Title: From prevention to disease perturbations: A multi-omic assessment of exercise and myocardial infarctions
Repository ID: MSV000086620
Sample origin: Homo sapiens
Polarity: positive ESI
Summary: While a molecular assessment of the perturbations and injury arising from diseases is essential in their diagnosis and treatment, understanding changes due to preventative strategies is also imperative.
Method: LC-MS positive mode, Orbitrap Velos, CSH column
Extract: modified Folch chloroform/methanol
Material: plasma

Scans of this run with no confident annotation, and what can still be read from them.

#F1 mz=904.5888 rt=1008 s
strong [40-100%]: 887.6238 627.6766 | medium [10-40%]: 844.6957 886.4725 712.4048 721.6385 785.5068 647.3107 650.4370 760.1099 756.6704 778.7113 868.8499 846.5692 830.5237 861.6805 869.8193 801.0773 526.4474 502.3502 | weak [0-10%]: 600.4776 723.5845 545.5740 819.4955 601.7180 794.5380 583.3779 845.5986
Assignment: Ion formula probably C47H87NO13P+.

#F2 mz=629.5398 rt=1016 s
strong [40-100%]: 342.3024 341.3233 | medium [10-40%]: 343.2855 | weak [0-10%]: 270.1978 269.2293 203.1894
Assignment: Ion formula probably C41H71O4+. The selected precursor is its M+2 isotope peak.

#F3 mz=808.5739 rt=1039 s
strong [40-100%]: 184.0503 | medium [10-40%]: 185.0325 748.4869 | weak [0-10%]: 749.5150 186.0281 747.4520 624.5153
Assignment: Tentatively the lipid PC 38:6 (C46H80NO8P, [M+H]+). The selected precursor is its M+2 isotope peak. Confidence 0.55.

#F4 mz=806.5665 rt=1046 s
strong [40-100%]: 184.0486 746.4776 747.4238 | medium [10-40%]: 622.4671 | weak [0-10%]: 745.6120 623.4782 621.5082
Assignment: Ion formula probably C46H81NO8P+. This scan alone may not settle the call. Much of the strong signal is not assigned to this ion.

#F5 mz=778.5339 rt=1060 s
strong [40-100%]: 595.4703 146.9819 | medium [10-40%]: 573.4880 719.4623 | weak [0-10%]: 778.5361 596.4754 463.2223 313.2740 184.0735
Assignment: Ion formula probably C42H78NNaO8P+. Likely class: Glycerophospholipids. Confidence 0.51.
Peak formulas, by exact mass: 146.9819: C2H5NaO4P+; 313.2740: C19H37O3+; 463.2223: C23H37NaO6P+; 573.4880: C37H65O4+; 719.4623: C39H69NaO8P+ loss of C3H9N; 778.5361: precursor

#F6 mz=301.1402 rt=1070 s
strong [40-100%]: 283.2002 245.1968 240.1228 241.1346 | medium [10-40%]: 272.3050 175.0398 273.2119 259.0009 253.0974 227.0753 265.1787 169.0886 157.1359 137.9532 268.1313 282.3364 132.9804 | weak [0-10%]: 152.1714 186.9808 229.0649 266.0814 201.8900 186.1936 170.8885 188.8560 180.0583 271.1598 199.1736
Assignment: Ion formula probably C16H22NaO4+. This scan alone may not settle the call.

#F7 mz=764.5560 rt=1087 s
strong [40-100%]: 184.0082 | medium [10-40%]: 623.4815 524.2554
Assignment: Ion formula probably C44H79NO7P+. This scan alone may not settle the call.

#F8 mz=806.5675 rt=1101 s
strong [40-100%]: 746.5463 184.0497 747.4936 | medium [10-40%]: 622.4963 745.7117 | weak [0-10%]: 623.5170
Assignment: Tentatively the lipid PC 38:6 (C46H80NO8P, [M+H]+). Confidence 0.61.
Peak formulas, by exact mass: 746.5463: C44H77NO6P+ loss of C2H4O2; 747.4936: C43H72O8P+ loss of C3H9N

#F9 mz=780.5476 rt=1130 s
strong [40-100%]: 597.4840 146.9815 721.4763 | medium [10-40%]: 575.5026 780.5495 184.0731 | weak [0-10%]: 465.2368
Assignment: C42H80NNaO8P+; most likely C42H80NO8P as [M+Na]+. No structure assigned. Confidence 0.83.
Peak formulas, by exact mass: 146.9815: C2H5NaO4P+; 721.4763: C39H71NaO8P+ loss of C3H9N; 780.5495: precursor

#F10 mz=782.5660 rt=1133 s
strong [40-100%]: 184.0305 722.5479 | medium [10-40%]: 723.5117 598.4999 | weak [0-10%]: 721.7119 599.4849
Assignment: C44H81NO8P+; most likely C44H80NO8P as [M+H]+. No structure assigned. Likely class: Glycerophospholipids. Confidence 0.72.
Peak formulas, by exact mass: 598.4999: C42H64NO+ loss of C2H17O7P; 722.5479: C42H77NO6P+ loss of C2H4O2

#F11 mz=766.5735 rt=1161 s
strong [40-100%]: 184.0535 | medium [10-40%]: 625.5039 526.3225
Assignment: Ion formula probably C44H81NO7P+. This scan alone may not settle the call.

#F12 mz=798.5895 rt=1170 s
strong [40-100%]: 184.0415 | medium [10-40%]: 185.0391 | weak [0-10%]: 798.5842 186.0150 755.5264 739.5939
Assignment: Ion formula probably C45H83NO8P+. The selected precursor is its M+2 isotope peak.

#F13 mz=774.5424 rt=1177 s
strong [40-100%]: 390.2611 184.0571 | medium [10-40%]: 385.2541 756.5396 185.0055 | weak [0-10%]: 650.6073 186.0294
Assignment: Ion formula probably C45H77NO7P+. This scan alone may not settle the call.

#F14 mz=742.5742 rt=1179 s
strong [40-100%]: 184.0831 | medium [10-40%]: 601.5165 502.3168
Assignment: Ion formula probably C42H81NO7P+. This scan alone may not settle the call.

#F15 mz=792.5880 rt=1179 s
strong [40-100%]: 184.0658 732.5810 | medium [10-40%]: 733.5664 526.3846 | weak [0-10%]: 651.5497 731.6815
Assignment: Ion formula probably C46H83NO7P+.
